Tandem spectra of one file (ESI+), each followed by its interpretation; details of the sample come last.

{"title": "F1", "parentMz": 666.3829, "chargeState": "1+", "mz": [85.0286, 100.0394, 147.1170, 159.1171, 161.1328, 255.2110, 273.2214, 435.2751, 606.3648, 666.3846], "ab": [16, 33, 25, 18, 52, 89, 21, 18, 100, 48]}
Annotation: Tentative composition C35H56NO11+. Confidence 0.59. Observed at 8.6 min.
Peak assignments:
- 666.3846 = C35H56NO11+ precursor
- 606.3648 = C33H52NO9+
- 435.2751 = C25H39O6+
- 273.2214 = C19H29O+
- 255.2110 = C19H27+
- 161.1328 = C12H17+
- 159.1171 = C12H15+
- 147.1170 = C11H15+
- 100.0394 = C4H6NO2+
- 85.0286 = C4H5O2+

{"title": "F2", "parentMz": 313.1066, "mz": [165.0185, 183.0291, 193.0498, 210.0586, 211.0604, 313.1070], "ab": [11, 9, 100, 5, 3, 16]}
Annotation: Likely formula C18H16O5 ([M+H]+, ion C18H17O5+). Confidence 0.72. Observed at 8.6 min.
Peak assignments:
- 313.1070 = C18H17O5+ precursor
- 193.0498 = C10H9O4+
- 183.0291 = C8H7O5+
- 165.0185 = C8H5O4+
Candidates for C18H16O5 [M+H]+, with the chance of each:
- C=CCc1c(O)cc(O)c2c1OC(c1ccc(O)cc1)CC2=O, p=0.08
- C=CCc1c(O)cc(O)c(C(=O)C=Cc2ccc(O)cc2)c1O, p=0.08
- C=CCc1c(O)cc2c(c1O)C(=O)CC(c1ccc(O)cc1)O2, p=0.08
- none of these, p=0.76

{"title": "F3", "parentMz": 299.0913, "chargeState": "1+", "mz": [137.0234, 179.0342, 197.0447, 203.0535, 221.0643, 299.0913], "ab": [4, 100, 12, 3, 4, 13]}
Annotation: Tentative composition C17H15O5+. Confidence 0.51. Observed at 8.6 min.
Peak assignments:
- 299.0913 = C17H15O5+ precursor
- 197.0447 = C9H9O5+
- 179.0342 = C9H7O4+

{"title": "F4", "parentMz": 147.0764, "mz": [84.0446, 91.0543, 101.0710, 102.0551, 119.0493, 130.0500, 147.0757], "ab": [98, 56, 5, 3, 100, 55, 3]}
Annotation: The ion is C5H11N2O3+. Observed at 8.7 min.

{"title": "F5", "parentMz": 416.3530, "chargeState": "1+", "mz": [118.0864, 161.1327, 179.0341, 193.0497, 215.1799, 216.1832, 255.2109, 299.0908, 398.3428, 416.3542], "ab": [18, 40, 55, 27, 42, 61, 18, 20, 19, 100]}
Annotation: The ion is C27H46NO2+. Confidence 0.99. Observed at 8.7 min.
Peak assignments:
- 416.3542 = C27H46NO2+ precursor
- 398.3428 = C27H44NO+
- 255.2109 = C19H27+
- 215.1799 = C16H23+
- 161.1327 = C12H17+
- 118.0864 = C5H12NO2+

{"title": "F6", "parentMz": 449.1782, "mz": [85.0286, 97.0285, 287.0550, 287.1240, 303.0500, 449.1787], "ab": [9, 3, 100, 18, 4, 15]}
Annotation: Likely formula C21H30O9 ([M+Na]+, ion C21H30NaO9+). Observed at 8.7 min.

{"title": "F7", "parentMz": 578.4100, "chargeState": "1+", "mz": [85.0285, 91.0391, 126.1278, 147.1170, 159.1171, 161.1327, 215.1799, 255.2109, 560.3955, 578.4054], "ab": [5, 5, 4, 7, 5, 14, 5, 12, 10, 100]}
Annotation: Fragments with one fitting formula: 161.1327 C12H17+, 159.1171 C12H15+, 147.1170 C11H15+, 126.1278 C8H16N+, 91.0391 C3H7O3+, 85.0285 C4H5O2+. Observed at 8.7 min.

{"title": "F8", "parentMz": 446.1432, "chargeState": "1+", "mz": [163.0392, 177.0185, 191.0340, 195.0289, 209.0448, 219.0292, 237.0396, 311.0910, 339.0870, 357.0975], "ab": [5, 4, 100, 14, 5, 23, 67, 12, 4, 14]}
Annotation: Tentative composition C22H24NO9+. Confidence 0.76. Observed at 8.7 min.
Peak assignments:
- 357.0975 = C19H17O7+
- 311.0910 = C18H15O5+
- 237.0396 = C11H9O6+
- 219.0292 = C11H7O5+
- 209.0448 = C10H9O5+
- 195.0289 = C9H7O5+
- 191.0340 = C10H7O4+
- 163.0392 = C9H7O3+

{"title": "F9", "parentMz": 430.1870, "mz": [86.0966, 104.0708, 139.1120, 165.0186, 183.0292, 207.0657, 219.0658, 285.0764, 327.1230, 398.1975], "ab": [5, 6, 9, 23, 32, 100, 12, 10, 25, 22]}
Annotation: Tentative composition C23H28NO7+. Another ion of the same compound would help confirm this. Confidence 0.68. Observed at 8.7 min.
Peak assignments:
- 327.1230 = C19H19O5+
- 285.0764 = C16H13O5+
- 219.0658 = C12H11O4+
- 207.0657 = C11H11O4+
- 183.0292 = C8H7O5+
- 165.0186 = C8H5O4+
- 139.1120 = C9H15O+
- 104.0708 = C4H10NO2+
- 86.0966 = C5H12N+

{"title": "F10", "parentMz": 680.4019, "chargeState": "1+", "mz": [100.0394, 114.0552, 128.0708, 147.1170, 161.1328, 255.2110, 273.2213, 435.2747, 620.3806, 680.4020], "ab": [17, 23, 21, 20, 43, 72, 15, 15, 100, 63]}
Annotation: Candidate ion formulas, none certain: C36H58NO11+ 0.82. If C36H58NO11+: peaks explained: 620.3806 C34H54NO9+, 435.2747 C25H39O6+, 273.2213 C19H29O+, 255.2110 C19H27+, 161.1328 C12H17+, 147.1170 C11H15+, 128.0708 C6H10NO2+, 114.0552 C5H8NO2+, 100.0394 C4H6NO2+. Losses from the precursor: C2H4O2 to 620.3806. Observed at 8.8 min.

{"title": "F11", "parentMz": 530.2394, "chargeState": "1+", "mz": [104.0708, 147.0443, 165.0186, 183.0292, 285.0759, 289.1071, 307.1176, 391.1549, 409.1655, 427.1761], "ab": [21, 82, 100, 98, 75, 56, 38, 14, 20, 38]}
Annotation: Tentative composition C28H36NO9+. Confidence 0.70. Observed at 8.8 min.
Peak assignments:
- 427.1761 = C24H27O7+
- 409.1655 = C24H25O6+
- 307.1176 = C16H19O6+
- 289.1071 = C16H17O5+
- 285.0759 = C16H13O5+
- 183.0292 = C8H7O5+
- 165.0186 = C8H5O4+
- 147.0443 = C9H7O2+
- 104.0708 = C4H10NO2+

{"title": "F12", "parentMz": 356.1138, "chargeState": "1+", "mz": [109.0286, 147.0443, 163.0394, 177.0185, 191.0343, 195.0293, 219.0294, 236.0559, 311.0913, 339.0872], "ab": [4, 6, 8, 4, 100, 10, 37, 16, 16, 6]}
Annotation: Tentatively O=C1CCC(c2c(O)cc3c(c2O)C(=O)CC(c2ccc(O)cc2)O3)N1 or a related isomer (C19H17NO6, [M+H]+). Likely class: Flavonoids. Confidence 0.52. Observed at 8.8 min.
Peak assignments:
- 339.0872 = C19H15O6+
- 311.0913 = C18H15O5+
- 236.0559 = C11H10NO5+
- 219.0294 = C11H7O5+
- 195.0293 = C9H7O5+
- 191.0343 = C10H7O4+
- 163.0394 = C9H7O3+
- 147.0443 = C9H7O2+
- 109.0286 = C6H5O2+
Candidates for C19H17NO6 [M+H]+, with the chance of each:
- O=C1CCC(c2c(O)cc3c(c2O)C(=O)CC(c2ccc(O)cc2)O3)N1, p=0.44
- O=C1CCC(c2c(O)cc(O)c3c2OC(c2ccc(O)cc2)CC3=O)N1, p=0.19
- none of these, p=0.37

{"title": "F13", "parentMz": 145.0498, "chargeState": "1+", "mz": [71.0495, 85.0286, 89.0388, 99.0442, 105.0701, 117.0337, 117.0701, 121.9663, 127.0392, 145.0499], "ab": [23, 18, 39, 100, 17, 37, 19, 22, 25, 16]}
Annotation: The ion is C6H9O4+. This scan alone may not settle the call. Confidence 0.98. Observed at 8.8 min.
Peak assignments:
- 145.0499 = C6H9O4+ precursor
- 127.0392 = C6H7O3+
- 99.0442 = C5H7O2+
- 85.0286 = C4H5O2+
- 71.0495 = C4H7O+

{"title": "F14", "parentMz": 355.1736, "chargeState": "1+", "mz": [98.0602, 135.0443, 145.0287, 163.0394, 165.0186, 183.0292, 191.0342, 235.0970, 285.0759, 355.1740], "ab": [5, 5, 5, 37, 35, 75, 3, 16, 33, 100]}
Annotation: Candidate ion formulas, none certain: C16H28NaO7+ 0.16. Fragments with one fitting formula: 98.0602 C5H8NO+. Observed at 8.9 min.

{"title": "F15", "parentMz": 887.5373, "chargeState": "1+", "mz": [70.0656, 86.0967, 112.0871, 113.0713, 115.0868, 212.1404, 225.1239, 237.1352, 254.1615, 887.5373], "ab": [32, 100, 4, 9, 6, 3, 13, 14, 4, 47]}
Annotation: Tentative composition C43H71N10O10+. Confidence 0.69. Observed at 8.9 min.
Peak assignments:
- 887.5373 = C43H71N10O10+ precursor
- 254.1615 = C11H20N5O2+
- 237.1352 = C11H17N4O2+
- 225.1239 = C11H17N2O3+
- 115.0868 = C5H11N2O+
- 113.0713 = C5H9N2O+
- 86.0967 = C5H12N+
- 70.0656 = C4H8N+

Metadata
Organism: Solanum lycopersicum
Instrument: Q Exactive
Study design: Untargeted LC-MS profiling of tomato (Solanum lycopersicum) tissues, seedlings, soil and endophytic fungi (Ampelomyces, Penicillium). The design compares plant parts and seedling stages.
Run details: extract: methanol-water (1:1); material: Core; method: Scherzo column, positive ESI, Q Exactive
Data set: Tomato Endophyte Positive Mode
Keywords: Tomato, Endophyte
